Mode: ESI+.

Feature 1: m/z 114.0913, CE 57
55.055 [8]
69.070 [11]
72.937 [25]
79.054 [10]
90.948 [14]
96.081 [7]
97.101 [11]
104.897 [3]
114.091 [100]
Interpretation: The ion is C6H12NO+. The spectrum may be mixed. It comes off at 176 s.

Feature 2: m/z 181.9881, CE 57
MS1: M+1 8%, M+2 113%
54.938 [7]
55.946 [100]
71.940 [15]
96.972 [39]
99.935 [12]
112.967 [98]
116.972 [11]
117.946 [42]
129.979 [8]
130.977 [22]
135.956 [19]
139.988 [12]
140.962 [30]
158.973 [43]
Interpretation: Reads as inorganic or metal-containing ion. It comes off at 180 s.

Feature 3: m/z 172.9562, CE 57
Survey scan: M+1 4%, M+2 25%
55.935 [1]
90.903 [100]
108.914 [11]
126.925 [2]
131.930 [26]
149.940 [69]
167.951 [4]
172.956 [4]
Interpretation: Reads as inorganic or metal-containing ion. It comes off at 177 s.

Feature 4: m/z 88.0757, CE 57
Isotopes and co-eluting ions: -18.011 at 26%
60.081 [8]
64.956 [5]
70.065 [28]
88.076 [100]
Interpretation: Ion C4H10NO+, likely [M+H]+ of C4H9NO; structure open. It comes off at 178 s.
Ranked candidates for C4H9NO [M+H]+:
- 2-(1-Aziridinyl)ethanol, OCCN1CC1 26%
- (1-methylaziridin-2-yl)methanol, CN1CC1CO 4%
- 3-aminobut-3-en-2-ol, C=C(N)C(C)O 4%
- something else 66%
Assigned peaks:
- 60.081 = C3H10N+ loss of CO
- 70.065 = C4H8N+ loss of H2O
- 88.076 = precursor

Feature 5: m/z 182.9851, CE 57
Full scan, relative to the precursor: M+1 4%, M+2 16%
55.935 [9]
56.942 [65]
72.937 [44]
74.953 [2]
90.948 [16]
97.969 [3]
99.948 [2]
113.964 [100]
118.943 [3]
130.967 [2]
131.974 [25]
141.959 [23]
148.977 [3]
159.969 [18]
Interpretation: Reads as inorganic or metal-containing ion. It comes off at 178 s.

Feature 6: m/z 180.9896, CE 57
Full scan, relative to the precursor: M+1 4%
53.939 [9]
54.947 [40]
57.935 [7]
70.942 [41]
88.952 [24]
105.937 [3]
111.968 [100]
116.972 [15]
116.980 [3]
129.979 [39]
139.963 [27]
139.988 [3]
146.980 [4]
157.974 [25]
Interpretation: Reads as inorganic or metal-containing ion. It comes off at 177 s.

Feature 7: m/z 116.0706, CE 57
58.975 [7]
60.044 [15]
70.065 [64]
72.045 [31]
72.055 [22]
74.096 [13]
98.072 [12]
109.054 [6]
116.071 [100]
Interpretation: [M+H]+ of C5H9NO2, probably Proline, O=C(O)C1CCCN1. Class: Carboxylic acids and derivatives. The spectrum may be mixed. It comes off at 178 s.
Ranked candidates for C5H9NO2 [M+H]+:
- Proline, O=C(O)C1CCCN1 74%
- something else 26%
Assigned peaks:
- 60.044 = C2H6NO+ loss of C3H4O
- 70.065 = C4H8N+ pyrrolinium (proline/pyrrolidine immonium)
- 72.045 = C3H6NO+ loss of C2H4O
- 116.071 = precursor

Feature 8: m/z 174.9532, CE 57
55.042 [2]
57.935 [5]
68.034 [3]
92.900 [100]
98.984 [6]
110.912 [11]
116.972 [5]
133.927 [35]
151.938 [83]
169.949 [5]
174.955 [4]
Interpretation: Reads as inorganic or metal-containing ion. It comes off at 182 s.

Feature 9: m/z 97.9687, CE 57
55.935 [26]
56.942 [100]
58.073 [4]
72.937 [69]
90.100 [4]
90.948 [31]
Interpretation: Reads as inorganic or metal-containing ion. It comes off at 176 s.

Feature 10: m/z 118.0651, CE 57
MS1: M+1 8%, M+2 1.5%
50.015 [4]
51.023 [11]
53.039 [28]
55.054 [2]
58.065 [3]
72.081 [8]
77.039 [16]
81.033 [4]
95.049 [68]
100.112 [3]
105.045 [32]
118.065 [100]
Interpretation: The ion is C8H8N+. It comes off at 181 s.

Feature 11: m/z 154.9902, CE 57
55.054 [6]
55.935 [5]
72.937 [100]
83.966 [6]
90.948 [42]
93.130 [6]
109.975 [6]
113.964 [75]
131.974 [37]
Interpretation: Reads as inorganic or metal-containing ion. It comes off at 182 s.

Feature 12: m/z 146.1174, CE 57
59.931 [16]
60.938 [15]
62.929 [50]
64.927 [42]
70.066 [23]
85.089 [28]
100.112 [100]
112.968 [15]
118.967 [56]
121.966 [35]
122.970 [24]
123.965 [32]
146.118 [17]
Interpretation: The ion is C7H16NO2+. Much of the strong signal is not assigned to this ion. The spectrum may be mixed. It comes off at 181 s.

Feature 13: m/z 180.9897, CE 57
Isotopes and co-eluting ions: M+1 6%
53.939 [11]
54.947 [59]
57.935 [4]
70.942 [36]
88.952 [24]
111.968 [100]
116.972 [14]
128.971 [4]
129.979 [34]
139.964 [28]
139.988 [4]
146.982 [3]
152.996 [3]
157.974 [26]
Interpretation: Reads as inorganic or metal-containing ion. It comes off at 182 s.

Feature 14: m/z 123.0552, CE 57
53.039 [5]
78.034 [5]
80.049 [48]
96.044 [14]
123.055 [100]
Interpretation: [M+H]+ of C6H6N2O, probably Nicotinamide, NC(=O)c1cccnc1. Class: Pyridines and derivatives. It comes off at 176 s.
Ranked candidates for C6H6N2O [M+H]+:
- Nicotinamide, NC(=O)c1cccnc1 89%
- something else 11%
Assigned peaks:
- 53.039 = C4H5+ loss of C2H2N2O
- 78.034 = C5H4N+ loss of CH3NO
- 80.049 = C5H6N+ loss of HNCO
- 96.044 = C5H6NO+ loss of HCN
- 123.055 = precursor

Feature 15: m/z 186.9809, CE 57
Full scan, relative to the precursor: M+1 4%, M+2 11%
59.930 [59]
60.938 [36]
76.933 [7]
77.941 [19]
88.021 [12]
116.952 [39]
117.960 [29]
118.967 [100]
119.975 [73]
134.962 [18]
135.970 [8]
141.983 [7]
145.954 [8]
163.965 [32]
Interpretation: Reads as inorganic or metal-containing ion. It comes off at 182 s.

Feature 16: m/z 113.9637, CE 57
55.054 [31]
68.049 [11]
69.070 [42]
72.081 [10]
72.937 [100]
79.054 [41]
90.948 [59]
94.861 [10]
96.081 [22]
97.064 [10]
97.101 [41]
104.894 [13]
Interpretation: Likely iron adduct ion: FeC2H4NO+. The spectrum may be mixed. It comes off at 177 s.

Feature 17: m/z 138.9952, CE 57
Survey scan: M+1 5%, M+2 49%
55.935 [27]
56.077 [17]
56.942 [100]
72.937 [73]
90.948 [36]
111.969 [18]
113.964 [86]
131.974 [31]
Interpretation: Reads as inorganic or metal-containing ion. It comes off at 176 s.

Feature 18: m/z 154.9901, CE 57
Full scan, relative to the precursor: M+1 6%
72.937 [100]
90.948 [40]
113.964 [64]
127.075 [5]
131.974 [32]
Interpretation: Reads as inorganic or metal-containing ion. It comes off at 177 s.

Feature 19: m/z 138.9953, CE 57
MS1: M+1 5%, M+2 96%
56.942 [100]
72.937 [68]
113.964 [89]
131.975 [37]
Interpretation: Reads as inorganic or metal-containing ion. It comes off at 181 s.

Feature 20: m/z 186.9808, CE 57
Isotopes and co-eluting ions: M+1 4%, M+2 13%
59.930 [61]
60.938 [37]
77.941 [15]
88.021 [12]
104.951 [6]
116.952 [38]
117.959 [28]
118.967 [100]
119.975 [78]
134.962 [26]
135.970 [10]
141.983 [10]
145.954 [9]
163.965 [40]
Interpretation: Reads as inorganic or metal-containing ion. It comes off at 177 s.

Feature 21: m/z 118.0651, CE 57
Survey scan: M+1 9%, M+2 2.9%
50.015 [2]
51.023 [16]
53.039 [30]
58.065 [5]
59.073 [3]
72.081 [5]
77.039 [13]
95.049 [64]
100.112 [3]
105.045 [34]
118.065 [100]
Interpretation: The ion is C8H8N+. It comes off at 176 s.

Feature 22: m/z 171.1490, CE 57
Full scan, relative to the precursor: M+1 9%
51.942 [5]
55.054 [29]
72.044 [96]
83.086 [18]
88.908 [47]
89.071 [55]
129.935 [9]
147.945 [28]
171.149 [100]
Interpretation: [M+H]+ of C9H18N2O, probably 3-Cyclohexyl-1,1-dimethylurea, CN(C)C(=O)NC1CCCCC1. It comes off at 179 s.
Ranked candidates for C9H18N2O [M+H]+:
- 3-Cyclohexyl-1,1-dimethylurea, CN(C)C(=O)NC1CCCCC1 71%
- something else 29%
Assigned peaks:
- 55.054 = C4H7+
- 72.044 = C3H6NO+ loss of C6H13N
- 83.086 = C6H11+ loss of C3H8N2O
- 89.071 = C3H9N2O+ loss of C6H10
- 171.149 = precursor

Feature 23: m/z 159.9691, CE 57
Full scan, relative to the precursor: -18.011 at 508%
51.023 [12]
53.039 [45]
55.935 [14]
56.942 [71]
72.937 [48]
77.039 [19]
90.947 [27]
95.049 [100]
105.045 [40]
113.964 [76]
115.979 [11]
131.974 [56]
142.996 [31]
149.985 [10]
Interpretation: Likely iron adduct ion: FeC3H6NO3+. It comes off at 180 s.

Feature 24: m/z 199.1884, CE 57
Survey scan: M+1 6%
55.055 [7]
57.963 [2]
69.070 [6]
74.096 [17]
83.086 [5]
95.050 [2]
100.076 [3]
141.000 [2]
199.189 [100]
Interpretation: Tentative composition C12H24NO+. The selected precursor is its M+1 isotope peak. It comes off at 181 s.

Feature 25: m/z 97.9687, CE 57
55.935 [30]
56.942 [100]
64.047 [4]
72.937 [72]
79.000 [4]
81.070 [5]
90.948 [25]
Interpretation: Reads as inorganic or metal-containing ion. It comes off at 180 s.

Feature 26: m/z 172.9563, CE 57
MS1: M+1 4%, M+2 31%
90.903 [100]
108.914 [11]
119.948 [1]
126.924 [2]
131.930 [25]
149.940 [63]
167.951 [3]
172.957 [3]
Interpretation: Reads as inorganic or metal-containing ion. It comes off at 182 s.

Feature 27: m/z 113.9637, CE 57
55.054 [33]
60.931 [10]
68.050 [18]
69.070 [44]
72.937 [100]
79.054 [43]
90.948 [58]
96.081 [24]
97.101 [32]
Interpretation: Likely iron adduct ion: FeC2H4NO+. The spectrum may be mixed. It comes off at 181 s.

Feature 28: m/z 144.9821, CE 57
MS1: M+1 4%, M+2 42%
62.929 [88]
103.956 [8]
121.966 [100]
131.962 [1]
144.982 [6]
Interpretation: Reads as inorganic or metal-containing ion. It comes off at 178 s.

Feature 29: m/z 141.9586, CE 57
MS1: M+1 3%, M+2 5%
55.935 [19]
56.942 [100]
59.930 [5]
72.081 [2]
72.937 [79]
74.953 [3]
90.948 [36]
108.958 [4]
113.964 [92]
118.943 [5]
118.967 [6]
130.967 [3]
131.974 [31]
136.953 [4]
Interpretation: Reads as inorganic or metal-containing ion. It comes off at 179 s.

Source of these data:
Acquired on: Thermo Q Exactive HF hybrid Orbitrap
Study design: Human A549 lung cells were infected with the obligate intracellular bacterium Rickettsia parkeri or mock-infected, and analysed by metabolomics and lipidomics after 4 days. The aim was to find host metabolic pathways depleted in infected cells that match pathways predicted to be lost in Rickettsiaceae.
This injection: run type: blank
Data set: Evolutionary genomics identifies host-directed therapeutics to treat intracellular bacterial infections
